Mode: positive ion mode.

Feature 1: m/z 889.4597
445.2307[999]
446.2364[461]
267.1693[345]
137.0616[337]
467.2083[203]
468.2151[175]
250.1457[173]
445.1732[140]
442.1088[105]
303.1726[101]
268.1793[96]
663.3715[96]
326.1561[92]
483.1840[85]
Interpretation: Best ion formula, uncertain: C48H65N4O12+. Another ion of the same compound would help confirm this. Estimated probability 0.60. Observed at 3.1 min.
Assigned peaks: 250.1457 C17H18N2+•; 267.1693 C14H23N2O3+; 268.1793 C17H22N3+; 326.1561 C11H24N3O8+

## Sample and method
Organism or sample type: Homo sapiens
Instrument: impact
Method: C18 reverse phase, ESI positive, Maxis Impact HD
Material: feces
Extract: ethanol-water (9:1)
Clinical group: healthy
Time: day 2
Dataset: Malawi Legume Study
MassIVE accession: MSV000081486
